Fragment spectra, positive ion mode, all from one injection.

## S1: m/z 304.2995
58.0656 18 C3H8N+
81.0701 4 C6H9+
91.0543 50 C7H7+
92.0576 3
95.0855 4 C7H11+
109.1012 4 C8H13+
121.1011 3
123.1168 6 C9H15+
135.1167 4 C10H15+
149.1326 3 C11H17+
180.1019 11
212.2373 26 C14H30N+ loss of C7H8
213.2407 4
304.2993 100 C21H38N+ precursor
Interpretation: Tentatively Benzododecinium, CCCCCCCCCCCC[N+](C)(C)Cc1ccccc1 or a related isomer (C21H38N, [M]+). Likely class: Benzene and substituted derivatives. Observed at 5.2 min.
Ranked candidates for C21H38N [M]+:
- Benzododecinium, CCCCCCCCCCCC[N+](C)(C)Cc1ccccc1, p=0.61
- not listed, p=0.39

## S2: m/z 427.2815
81.0700 19 C6H9+
95.0855 22 C7H11+
107.0855 14 C8H11+
109.1012 23 C8H13+
121.1011 15
133.1011 12
135.1167 16 C10H15+
149.0961 91 C10H13O+
150.0994 32
189.1272 11 C13H17O+
255.2103 12 C19H27+
409.2726 52 C25H38NaO3+ loss of H2O
410.2760 17
427.2823 100 C25H40NaO4+ precursor
Interpretation: Tentative composition C25H40NaO4+. A better scan would help confirm this. Observed at 5.2 min.

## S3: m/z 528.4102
57.0704 20 C4H9+
71.0859 24 C5H11+
73.0651 8 C4H9O+
83.0857 4 C6H11+
85.1013 26 C6H13+
87.0442 5 C4H7O2+
89.0598 100 C4H9O2+
90.0630 4
117.0910 6 C6H13O2+
133.0859 47
177.1123 15 C8H17O4+
229.2164 7 C14H29O2+
447.3464 5
511.3890 4
Interpretation: Likely CCCCCCCCCCOCCOCCOCCOCCOCCOCCOCCOCCO or a close isomer (C26H54O9, [M+NH4]+). Likely class: Organooxygen compounds. Observed at 5.2 min.
Ranked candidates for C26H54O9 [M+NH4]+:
- CCCCCCCCCCOCCOCCOCCOCCOCCOCCOCCOCCO, p=0.71
- not listed, p=0.29

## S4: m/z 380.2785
57.0704 23 C4H9+
71.0859 26 C5H11+
81.0700 14 C6H9+
85.1013 28 C6H13+
89.0598 100
95.0856 11 C7H11+
109.1013 17 C8H13+
123.1168 12 C9H15+
133.0859 37
177.1121 8
272.2121 9
301.2155 67 C20H29O2+ loss of C2H9NO2
302.2187 15
335.2793 10
Interpretation: Ion C22H38NO4+, likely [M+NH4]+ of C22H34O4; structure open. Observed at 5.2 min.

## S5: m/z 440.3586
57.0704 20 C4H9+
71.0858 27 C5H11+
81.0700 15 C6H9+
85.1013 26 C6H13+
89.0598 100 C4H9O2+
95.0855 14 C7H11+
107.0855 11 C8H11+
109.1012 17 C8H13+
121.1011 11
123.1168 10 C9H15+
133.0859 45
149.0961 48 C10H13O+
177.1123 12 C8H17O4+
423.3288 19
Interpretation: Tentatively CCCCCCCCCCOCCOCCOCCOCCOCCOCCO or a related isomer (C22H46O7, [M+NH4]+). Likely class: Organooxygen compounds. Observed at 5.2 min.
Ranked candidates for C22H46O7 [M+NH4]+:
- CCCCCCCCCCOCCOCCOCCOCCOCCOCCO, p=0.57
- CC(C)CCCCCCCOCCOCCOCCOCCOCCOCCO, p=0.06
- not listed, p=0.37

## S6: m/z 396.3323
57.0704 24 C4H9+
71.0858 31 C5H11+
81.0700 21 C6H9+
85.1013 22 C6H13+
89.0598 100 C4H9O2+
95.0855 24 C7H11+
107.0855 15 C8H11+
109.1012 19 C8H13+
133.0858 45
135.0804 86 C9H11O+
147.1169 13 C11H15+
175.1118 15 C12H15O+
239.1487 13 C10H23O6+
379.3052 35 C20H43O6+ loss of NH3
Interpretation: Ion C20H46NO6+, likely [M+NH4]+ of C20H42O6; structure open. Likely class: Organooxygen compounds. A better scan would help confirm this. Observed at 5.2 min.
Ranked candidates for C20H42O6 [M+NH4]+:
- 2-[2-[2-[2-(2-decoxyethoxy)ethoxy]ethoxy]ethoxy]ethanol, CCCCCCCCCCOCCOCCOCCOCCOCCO, p=0.12
- CCCCCCC(C)CCOCCOCCOCCOCCOCCO, p=0.03
- CCCCCCCC(C)COCCOCCOCCOCCOCCO, p=0.03
- not listed, p=0.82

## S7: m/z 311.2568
67.0546 26 C5H7+
69.0702 16 C5H9+
71.0858 100 C5H11+
81.0701 51 C6H9+
95.0856 47 C7H11+
99.0805 90 C6H11O+
109.1012 21 C8H13+
121.1012 28
147.1168 60 C11H15+
165.1275 17 C11H17O+
243.2106 21 C18H27+ loss of CH8O3
261.2210 29 C18H29O+ loss of CH6O2
279.2315 86 C18H31O2+ loss of CH4O
280.2348 20
Interpretation: Tentatively the lipid FA 18:2;O methyl ester (C19H34O3, [M+H]+). Observed at 5.3 min.

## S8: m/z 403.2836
69.0702 55 C5H9+
81.0701 80 C6H9+
95.0856 100 C7H11+
107.0856 43 C8H11+
109.1013 85 C8H13+
119.0856 44 C9H11+
121.1012 49
135.1167 58 C10H15+
147.1169 92 C11H15+
149.0961 75 C10H13O+
151.0755 48 C9H11O2+
325.2526 80 C23H33O+ loss of C2H6O3
371.2581 56 C24H35O3+ loss of CH4O
385.3474 86
Interpretation: Tentative composition C25H39O4+. Observed at 5.3 min.

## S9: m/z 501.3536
57.0704 5 C4H9+
71.0858 9 C5H11+
81.0700 6 C6H9+
85.1014 4 C6H13+
89.0598 10
95.0856 6 C7H11+
107.0857 5 C8H11+
109.1012 8 C8H13+
121.0649 4 C8H9O+
133.0859 6
187.1120 5 C13H15O+
313.2733 6 C19H37O3+
323.2556 9 C18H36NaO3+
501.3525 100 C29H50NaO5+ precursor
Interpretation: Ion C29H50NaO5+, likely [M+Na]+ of C29H50O5; structure open. A better scan would help confirm this. Observed at 5.3 min.

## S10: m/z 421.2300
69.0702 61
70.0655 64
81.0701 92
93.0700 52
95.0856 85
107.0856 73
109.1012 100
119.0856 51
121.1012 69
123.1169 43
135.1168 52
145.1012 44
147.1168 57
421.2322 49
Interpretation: Fragments with one fitting formula: 147.1168 C11H15+, 145.1012 C11H13+, 135.1168 C10H15+, 123.1169 C9H15+, 119.0856 C9H11+, 109.1012 C8H13+, 107.0856 C8H11+, 95.0856 C7H11+, 93.0700 C7H9+, 81.0701 C6H9+, 70.0655 C4H8N+, 69.0702 C5H9+. Formula candidates: C26H33N2OS+ (score 0.10, explains 96%). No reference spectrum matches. Observed at 5.3 min.

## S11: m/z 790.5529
87.0442 3
89.0598 22 C4H9O2+
133.0859 12
177.1123 3
227.2007 100 C14H27O2+
228.2041 13
Interpretation: Likely CCCCCCCCCCCC(=O)OCCOCCOCCOCCOCCOCCOCCOCCOCCOCCOCCOCCOCCO or a close isomer (C38H76O15, [M+NH4]+). Likely class: Fatty Acyls. Observed at 5.3 min.
Ranked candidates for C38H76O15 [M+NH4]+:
- CCCCCCCCCCCC(=O)OCCOCCOCCOCCOCCOCCOCCOCCOCCOCCOCCOCCOCCO, p=0.73
- not listed, p=0.27

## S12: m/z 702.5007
89.0598 19 C4H9O2+
133.0859 10
177.1123 2
227.2007 100 C14H27O2+
228.2039 13
Interpretation: Likely CCCCCCCCCCCC(=O)OCCOCCOCCOCCOCCOCCOCCOCCOCCOCCOCCO or a close isomer (C34H68O13, [M+NH4]+). Likely class: Fatty Acyls. Observed at 5.3 min.
Ranked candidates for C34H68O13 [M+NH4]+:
- CCCCCCCCCCCC(=O)OCCOCCOCCOCCOCCOCCOCCOCCOCCOCCOCCO, p=0.76
- not listed, p=0.24

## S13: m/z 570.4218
89.0598 10 C4H9O2+
133.0859 6
202.0838 9
227.2007 100 C14H27O2+
228.2040 13
315.1663 5 C12H27O9+
327.1673 3
Interpretation: Tentatively CCCCCCCCCCCC(=O)OCCOCCOCCOCCOCCOCCOCCOCCO or a related isomer (C28H56O10, [M+NH4]+). Likely class: Fatty Acyls. Observed at 5.4 min.
Ranked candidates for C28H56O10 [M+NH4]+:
- CCCCCCCCCCCC(=O)OCCOCCOCCOCCOCCOCCOCCOCCO, p=0.64
- not listed, p=0.36

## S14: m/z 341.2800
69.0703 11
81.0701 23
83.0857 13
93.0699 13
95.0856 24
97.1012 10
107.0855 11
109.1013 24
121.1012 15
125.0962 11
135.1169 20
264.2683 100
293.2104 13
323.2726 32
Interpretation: Fragments with one fitting formula: 135.1169 C10H15+, 109.1013 C8H13+, 107.0855 C8H11+, 97.1012 C7H13+, 95.0856 C7H11+, 93.0699 C7H9+, 83.0857 C6H11+, 81.0701 C6H9+, 69.0703 C5H9+. No confident formula. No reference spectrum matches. Observed at 5.4 min.

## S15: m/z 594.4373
57.0704 57 C4H9+
81.0700 10 C6H9+
89.0598 11
99.1168 33 C7H15+
127.1118 14 C8H15O+
159.1169 21 C12H15+
161.1325 12 C12H17+
180.1019 66 C10H14NO2+
187.1329 52 C10H19O3+
303.1698 28
337.2525 15
355.2634 100
356.2667 28
373.2739 25 C24H37O3+
Interpretation: Tentative composition C34H60NO7+. Observed at 5.4 min.

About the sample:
Source: Rattus norvegicus
Mass spectrometer: Q Exactive
Sample: material: feces
Project: ONR RatStudy
